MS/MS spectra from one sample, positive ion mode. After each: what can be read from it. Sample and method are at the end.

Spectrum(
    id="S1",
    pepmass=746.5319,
    peak_list={121.100: 11, 148.997: 100, 175.131: 9, 184.074: (70, "C5H15NO4P+"), 389.251: 10, 447.287: (10, "C23H44O6P+"), 465.229: 8, 505.339: 9, 563.374: 10, 571.472: (31, "C37H63O4+"), 572.474: 24, 573.477: 9, 577.529: (10, "C34H74O4P+"), 599.502: (20, "C39H67O4+"), 600.506: 18, 601.513: 28, 602.522: 28, 603.535: (72, "C39H71O4+"), 604.535: 29, 617.458: (23, "C37H64NO4P+•"), 618.453: 10, 621.417: 12, 621.487: 43, 622.493: 9, 623.500: (11, "C34H72O7P+"), 737.503: 8, 743.457: 20, 744.466: 9}
)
Ion formula probably C40H77NO9P+. Confidence 0.59. tR 599 s.

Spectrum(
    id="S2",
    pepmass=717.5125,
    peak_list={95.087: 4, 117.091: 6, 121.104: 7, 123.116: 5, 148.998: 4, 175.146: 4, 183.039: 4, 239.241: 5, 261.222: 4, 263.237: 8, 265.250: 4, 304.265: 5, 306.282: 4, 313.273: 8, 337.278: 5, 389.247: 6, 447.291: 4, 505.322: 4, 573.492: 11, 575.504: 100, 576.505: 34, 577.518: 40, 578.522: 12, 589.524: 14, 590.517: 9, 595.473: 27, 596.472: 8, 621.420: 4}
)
Small ions: 123.116 C9H15+, 117.091 C6H13O2+. tR 585 s.

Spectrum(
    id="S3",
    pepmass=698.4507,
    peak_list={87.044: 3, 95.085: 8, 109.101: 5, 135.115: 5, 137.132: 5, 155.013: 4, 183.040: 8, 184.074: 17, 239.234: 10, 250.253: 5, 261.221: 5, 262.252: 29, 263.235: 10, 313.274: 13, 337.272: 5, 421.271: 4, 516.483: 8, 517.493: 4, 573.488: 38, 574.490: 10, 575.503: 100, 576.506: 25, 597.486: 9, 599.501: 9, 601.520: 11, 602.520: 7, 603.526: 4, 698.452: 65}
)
Small ions: 109.101 C8H13+, 95.085 C7H11+. tR 600 s.

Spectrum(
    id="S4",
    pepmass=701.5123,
    peak_list={95.086: (8, "C7H11+"), 109.101: (4, "C8H13+"), 121.101: (5, "C9H13+"), 123.117: (7, "C9H15+"), 137.132: (5, "C10H17+"), 183.041: (10, "C5H12O5P+"), 184.072: 16, 239.240: 14, 263.239: 10, 313.276: 22, 337.267: 7, 384.326: 26, 385.335: 7, 401.355: 17, 573.488: (44, "C37H65O4+"), 574.489: 20, 575.504: (100, "C37H67O4+"), 576.509: (56, "C37H68O4+•"), 577.516: (12, "C37H69O4+"), 601.519: (11, "C39H69O4+ (loss of H5O4P)"), 602.518: 6, 603.529: 9, 665.598: 7, 666.604: 5, 698.465: 6, 698.967: 5, 699.486: 6, 699.980: 6}
)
[M+H]+ of C39H73O8P; a weak lead is 1-palmitoyl-2-linoleoyl-glycero-3-phosphoethanol, CCCCCC=CCC=CCCCCCCCC(=O)OC(COC(=O)CCCCCCCCCCCCCCC)COP(=O)(O)OCC or something close to it. Class: Glycerophospholipids. Confidence 0.53. tR 580 s.
Possible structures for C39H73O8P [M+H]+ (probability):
- 1-palmitoyl-2-linoleoyl-glycero-3-phosphoethanol, CCCCCC=CCC=CCCCCCCCC(=O)OC(COC(=O)CCCCCCCCCCCCCCC)COP(=O)(O)OCC: 0.53
- CCCCCC=CCC=CCCCCCCCC(=O)OCC(COP(=O)(O)OCC)OC(=O)CCCCCCCCCCCCCCC: 0.13
- CCCCCC=CCC=CCCCCCCCC(=O)OC(COC(=O)C(C)CCCCCCCCCCCCC)COP(=O)(O)OCC: 0.03
- something else: 0.31

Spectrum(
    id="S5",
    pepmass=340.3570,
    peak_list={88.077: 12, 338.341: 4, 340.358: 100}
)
Composition C22H46NO+; not identified further. A better scan would help confirm this. tR 601 s.

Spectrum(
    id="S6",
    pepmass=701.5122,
    peak_list={95.085: (7, "C7H11+"), 109.102: (9, "C8H13+"), 123.115: 3, 135.114: 5, 149.132: (4, "C11H17+"), 155.011: (5, "C3H8O5P+"), 161.129: 3, 183.042: (11, "C5H12O5P+"), 201.054: 4, 203.051: 5, 239.239: 11, 261.221: (4, "C18H29O+"), 263.235: 8, 313.273: (13, "C19H37O3+"), 337.276: 4, 338.277: 3, 365.106: 6, 572.473: 4, 573.491: 27, 574.494: (13, "C37H66O4+•"), 575.506: (100, "C37H67O4+"), 576.505: 55, 577.511: 15, 601.514: 8, 602.526: 5, 698.458: 7, 698.987: 8, 699.475: 6}
)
[M+H]+ of C39H73O8P; a weak lead is 1-palmitoyl-2-linoleoyl-glycero-3-phosphoethanol, CCCCCC=CCC=CCCCCCCCC(=O)OC(COC(=O)CCCCCCCCCCCCCCC)COP(=O)(O)OCC or something close to it. Class: Glycerophospholipids. Confidence 0.54. tR 652 s.
Possible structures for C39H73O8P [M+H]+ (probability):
- 1-palmitoyl-2-linoleoyl-glycero-3-phosphoethanol, CCCCCC=CCC=CCCCCCCCC(=O)OC(COC(=O)CCCCCCCCCCCCCCC)COP(=O)(O)OCC: 0.54
- CCCCCC=CCC=CCCCCCCCC(=O)OCC(COP(=O)(O)OCC)OC(=O)CCCCCCCCCCCCCCC: 0.13
- CCCCCC=CCC=CCCCCCCCC(=O)OC(COC(=O)C(C)CCCCCCCCCCCCC)COP(=O)(O)OCC: 0.03
- something else: 0.30

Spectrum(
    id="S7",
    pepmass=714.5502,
    peak_list={121.102: 2, 233.227: (5, "C17H29+"), 245.228: 3, 250.253: (11, "C17H32N+"), 251.260: 2, 262.253: (100, "C18H32N+"), 263.256: 23, 272.261: 7, 280.264: (15, "C18H34NO+"), 281.269: 3, 504.478: (9, "C33H62NO2+"), 505.476: 3, 516.479: (27, "C34H62NO2+"), 517.479: 11, 518.491: (6, "C34H64NO2+"), 534.488: (23, "C34H64NO3+"), 535.492: 10, 571.466: 2, 573.487: 3, 575.504: (8, "C37H67O4+"), 576.508: 2, 577.516: 3, 589.521: (4, "C38H69O4+"), 696.541: (9, "C40H74NO8+ (loss of H2O)"), 697.545: 4, 711.429: 2}
)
Tentatively the lipid HexCer 34:2;O3 (C40H75NO9, [M+H]+). Confidence 0.53. tR 597 s.

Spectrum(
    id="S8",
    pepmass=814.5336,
    peak_list={87.043: 4, 184.074: 27, 337.099: 4, 359.207: 3, 417.250: 3, 475.285: (5, "C27H42NO4P+•"), 533.334: 7, 575.489: 3, 591.379: 3, 591.496: 5, 592.490: 3, 649.415: 4, 673.612: 3, 687.632: 3, 707.449: 4, 765.505: 3, 812.054: 4, 814.536: (100, "C45H78NNaO8P+ (precursor)")}
)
Ion formula probably C45H78NNaO8P+. This ion alone may not settle the call. Confidence 0.52. tR 641 s.

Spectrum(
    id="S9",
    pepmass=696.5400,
    peak_list={71.087: 7, 109.099: 7, 121.103: 11, 123.115: 9, 135.116: (14, "C10H15+"), 137.127: 9, 161.134: 7, 183.043: 8, 239.235: 8, 245.224: 12, 250.253: (8, "C17H32N+"), 261.226: 10, 262.252: (100, "C18H32N+"), 263.235: 21, 313.274: (16, "C19H37O3+"), 337.278: (10, "C24H35N+•"), 516.480: 20, 517.485: 8, 573.490: 63, 574.491: 18, 575.418: 8, 575.502: (97, "C37H67O4+"), 597.488: (15, "C39H65O4+ (loss of CH9NO4)"), 598.483: (8, "C38H64NO4+ (loss of C2H10O4)"), 599.499: 20, 601.516: (26, "C39H69O4+ (loss of CH5NO4)"), 675.445: 9, 696.539: (8, "C40H74NO8+ (precursor)")}
)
Ion C40H74NO8+, likely [M+H]+ of C40H73NO8; structure open. A better scan would help confirm this. Confidence 0.93. tR 598 s.

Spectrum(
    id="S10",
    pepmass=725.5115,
    peak_list={109.100: (6, "C8H13+"), 121.101: (10, "C9H13+"), 123.116: (9, "C9H15+"), 133.100: 6, 135.114: 13, 137.134: 7, 147.116: (5, "C11H15+"), 148.997: 25, 183.042: (15, "C5H12O5P+"), 201.053: (5, "C5H14O6P+"), 261.213: 6, 263.235: 9, 333.189: 5, 335.259: (9, "C21H35O3+"), 336.264: 5, 337.272: (14, "C21H37O3+"), 551.511: 7, 552.506: 6, 575.503: (11, "C37H67O4+"), 595.469: 8, 596.479: 33, 597.485: 33, 598.478: 8, 599.505: (100, "C39H67O4+"), 600.506: 50, 601.518: (32, "C39H69O4+"), 602.520: 15, 723.495: 22}
)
[M+H]+ of C41H73O8P; a weak lead is CCCCCC=CCC=CCCCCCCCC(=O)OCC(COP(=O)(O)OCC)OC(=O)CCCCCCCC=CCC=CCCCCC or something close to it. Confidence 0.51. tR 562 s.
Possible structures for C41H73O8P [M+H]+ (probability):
- CCCCCC=CCC=CCCCCCCCC(=O)OCC(COP(=O)(O)OCC)OC(=O)CCCCCCCC=CCC=CCCCCC: 0.51
- CCC=CCC=CCC=CCCCCCCCCCC(=O)OC(COC(=O)CCCCCCCC=CCCCCCC)COP(=O)(O)OCC: 0.07
- CCCCC=CCC=CCCCCCCCC(=O)OCC(COP(=O)(O)OCC)OC(=O)CCCCCCCC=CCC=CCCCCCC: 0.03
- something else: 0.39

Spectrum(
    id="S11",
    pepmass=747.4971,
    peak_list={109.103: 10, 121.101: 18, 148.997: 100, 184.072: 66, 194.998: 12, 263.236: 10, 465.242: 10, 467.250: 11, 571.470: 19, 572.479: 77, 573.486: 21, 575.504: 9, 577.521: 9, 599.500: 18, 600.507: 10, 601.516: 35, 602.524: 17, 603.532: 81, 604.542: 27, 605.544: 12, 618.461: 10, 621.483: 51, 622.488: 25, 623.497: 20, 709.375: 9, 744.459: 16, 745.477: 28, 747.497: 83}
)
Small ions: 121.101 C9H13+. tR 605 s.

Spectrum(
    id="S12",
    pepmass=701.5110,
    peak_list={95.086: (7, "C7H11+"), 109.102: (5, "C8H13+"), 121.101: (4, "C9H13+"), 133.102: 4, 135.118: 3, 137.131: 5, 149.132: 4, 155.009: 5, 183.044: (12, "C12H7O2+"), 184.072: 6, 239.237: (10, "C16H31O+"), 240.237: 4, 261.217: 4, 263.234: 5, 264.240: 4, 313.273: (13, "C19H37O3+"), 314.278: 4, 335.260: 3, 337.270: 7, 559.470: (5, "C36H63O4+"), 563.499: 3, 573.490: (25, "C37H65O4+"), 574.488: 17, 575.504: (100, "C37H67O4+"), 576.508: 39, 577.518: (7, "C37H69O4+"), 601.518: (10, "C39H69O4+ (loss of H5O4P)"), 603.538: 4}
)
[M+H]+ of C39H73O8P; a weak lead is 1-palmitoyl-2-linoleoyl-glycero-3-phosphoethanol, CCCCCC=CCC=CCCCCCCCC(=O)OC(COC(=O)CCCCCCCCCCCCCCC)COP(=O)(O)OCC or something close to it. Class: Glycerophospholipids. Confidence 0.54. tR 617 s.
Possible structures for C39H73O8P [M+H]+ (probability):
- 1-palmitoyl-2-linoleoyl-glycero-3-phosphoethanol, CCCCCC=CCC=CCCCCCCCC(=O)OC(COC(=O)CCCCCCCCCCCCCCC)COP(=O)(O)OCC: 0.54
- CCCCCC=CCC=CCCCCCCCC(=O)OCC(COP(=O)(O)OCC)OC(=O)CCCCCCCCCCCCCCC: 0.13
- CCCCCC=CCC=CCCCCCCCC(=O)OC(COC(=O)C(C)CCCCCCCCCCCCC)COP(=O)(O)OCC: 0.03
- something else: 0.30

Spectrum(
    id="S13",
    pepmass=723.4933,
    peak_list={95.085: (12, "C7H11+"), 109.101: (7, "C8H13+"), 121.101: (10, "C9H13+"), 123.114: 8, 148.997: (86, "C2H7NaO4P+"), 149.133: (8, "C11H17+"), 183.040: 10, 184.074: 10, 243.207: 7, 261.223: 8, 263.237: (12, "C18H31O+"), 335.259: (9, "C21H35O3+"), 337.275: (10, "C21H37O3+"), 339.287: (8, "C19H40NaO3+"), 467.254: (8, "C23H41NaO6P+"), 573.492: 7, 575.501: 21, 576.508: 9, 595.473: 38, 596.475: 19, 597.487: 40, 598.494: (17, "C37H67NaO4+•"), 599.504: 100, 600.508: 40, 601.518: (31, "C37H70NaO4+"), 602.522: 12, 721.478: 15, 723.494: (42, "C39H73NaO8P+ (precursor)")}
)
Composition C39H73NaO8P+; not identified further. Class: Glycerophospholipids. This ion alone may not settle the call. Confidence 0.95. tR 626 s.

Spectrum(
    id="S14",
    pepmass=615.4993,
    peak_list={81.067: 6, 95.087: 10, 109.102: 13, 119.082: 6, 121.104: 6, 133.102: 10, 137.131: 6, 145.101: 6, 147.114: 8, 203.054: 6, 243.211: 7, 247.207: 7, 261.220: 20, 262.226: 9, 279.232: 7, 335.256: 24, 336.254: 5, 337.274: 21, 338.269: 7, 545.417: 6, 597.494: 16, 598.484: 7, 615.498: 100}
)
Composition C39H67O5+; not identified further. tR 630 s.

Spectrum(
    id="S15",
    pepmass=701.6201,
    peak_list={109.102: 3, 131.085: (7, "C10H11+"), 183.041: 4, 184.071: 4, 239.237: 3, 263.236: 3, 313.272: (5, "C19H37O3+"), 355.300: (9, "C25H39O+"), 356.304: 3, 367.297: 3, 384.327: (100, "C26H42NO+"), 385.331: 27, 386.329: 6, 401.353: (50, "C26H45N2O+"), 402.356: 13, 573.489: (12, "C37H65O4+"), 574.489: 7, 575.503: (42, "C37H67O4+"), 576.507: 15, 577.510: 5, 601.514: 3, 602.527: 3, 665.598: (32, "C44H77N2O2+ (loss of 2 H2O)"), 666.600: 16, 667.606: 4, 698.470: 5, 699.478: 14, 699.986: 9}
)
Ion formula probably C44H81N2O4+. Confidence 0.67. tR 577 s.
Possible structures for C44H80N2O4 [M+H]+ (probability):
- CCCCCCC(O)CCCCCCCCCCC(=O)NCc1cccc(CNC(=O)CCCCCCCCCCC(O)CCCCCC)c1: 0.28
- CCCCCCC(O)CCCCCCCCCCC(=O)NCc1ccc(CNC(=O)CCCCCCCCCCC(O)CCCCCC)cc1: 0.17
- CCCCCCCC(O)CCCCCCCCCC(=O)NCc1cccc(CNC(=O)CCCCCCCCCC(O)CCCCCCC)c1: 0.03
- something else: 0.52

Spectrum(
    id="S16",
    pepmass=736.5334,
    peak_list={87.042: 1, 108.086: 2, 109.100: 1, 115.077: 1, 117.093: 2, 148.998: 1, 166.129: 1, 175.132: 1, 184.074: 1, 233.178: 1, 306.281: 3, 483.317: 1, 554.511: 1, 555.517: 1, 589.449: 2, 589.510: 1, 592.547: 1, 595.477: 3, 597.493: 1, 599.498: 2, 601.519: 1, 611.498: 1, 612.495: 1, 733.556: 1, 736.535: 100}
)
Ion formula probably C42H74NO9+. A better scan would help confirm this. tR 598 s.

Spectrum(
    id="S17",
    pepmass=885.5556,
    peak_list={184.074: 2, 283.019: 2, 547.235: (16, "C33H31N4O4+"), 548.241: 6, 579.263: 3, 606.251: 11, 607.255: (100, "C35H35N4O6+"), 608.259: 40, 609.263: 9, 857.555: 4, 858.564: 2, 885.551: (9, "C55H73N4O6+ (precursor)")}
)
Ion C55H73N4O6+, likely [M+H]+ of C55H72N4O6; structure open. Confidence 0.89. tR 624 s.
Possible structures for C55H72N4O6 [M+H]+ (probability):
- C=CC1=C(C)C2=NC1=CC1=NC(=C(CC)C1=CO)C=c1[nH]c3c(c1C)C(=O)C(C(=O)OC)C=3C1=NC(=C2)C(C)C1CCC(=O)OCC=C(C)CCCC(C)CCCC(C)CCCC(C)C: 0.30
- C=CC1=C(C)C2=NC1=CC1=NC(=CC3=NC4=C(C5=NC(=C2)C(C)C5CCC(=O)OCC=C(C)CCCC(C)CCCC(C)CCCC(C)C)C(O)(C(=O)OC)C(=O)C4=C3C)C(CC)=C1C: 0.07
- C=CC1=C2C=C3N=C(C=c4[nH]c5c(c4C)C(=O)C(C(=O)OC)C=5C4=NC(=CC(=N2)C1=CO)C(C)C4CCC(=O)OCC=C(C)CCCC(C)CCCC(C)CCCC(C)C)C(CC)=C3C: 0.04
- something else: 0.59

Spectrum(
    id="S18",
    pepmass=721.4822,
    peak_list={95.088: 11, 121.098: 10, 123.116: (9, "C9H15+"), 133.100: (8, "C10H13+"), 135.117: (10, "C10H15+"), 148.997: (78, "C2H7NaO4P+"), 161.134: 9, 183.042: 19, 239.232: 9, 261.220: 14, 263.237: (9, "C18H31O+"), 317.248: (10, "C21H33O2+"), 335.261: 14, 337.274: (12, "C21H37O3+"), 339.286: (15, "C19H40NaO3+"), 551.502: 9, 575.506: 50, 576.505: 37, 577.519: (72, "C37H69O4+"), 578.523: 43, 595.471: 84, 596.474: 45, 597.482: (44, "C37H66NaO4+"), 598.488: 12, 599.504: 100, 600.508: 49, 601.515: (8, "C37H70NaO4+"), 721.482: (21, "C39H71NaO8P+ (precursor)")}
)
Ion formula probably C39H71NaO8P+. Confidence 0.58. tR 586 s.

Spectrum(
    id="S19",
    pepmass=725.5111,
    peak_list={83.086: (7, "C6H11+"), 95.086: (8, "C7H11+"), 121.100: (11, "C9H13+"), 123.117: (9, "C9H15+"), 135.117: (7, "C10H15+"), 148.997: (74, "C2H7NaO4P+"), 167.007: (10, "C2H9NaO5P+"), 183.043: (14, "C12H7O2+"), 184.072: (13, "C9H12O4+•"), 261.221: (14, "C18H29O+"), 265.251: (7, "C16H34NaO+"), 335.260: 9, 337.272: 15, 339.289: (10, "C21H39O3+"), 365.113: 9, 467.255: (9, "C23H41NaO6P+"), 575.506: 26, 576.499: 9, 596.476: 17, 597.488: 58, 598.486: 30, 599.504: 100, 600.506: 59, 601.515: (65, "C37H70NaO4+"), 602.520: 15, 603.527: 9, 723.497: 81, 725.504: 9}
)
Composition C39H75NaO8P+; not identified further. Confidence 0.98. tR 639 s.

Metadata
Source given for the study: food metagenome
MS platform: maXis
Study design: Global FoodOmics survey of thousands of food and beverage samples, ethanol-extracted and profiled by untargeted LC-MS/MS. It includes a cider fermentation time series of apple juice and skin sampled over fermentation days across orchards and apple varieties.
This injection: method: C18 reverse phase, positive ESI, maXis Impact HD; material: food
Title: GFOP - Food - Plate1-26;28
Accession: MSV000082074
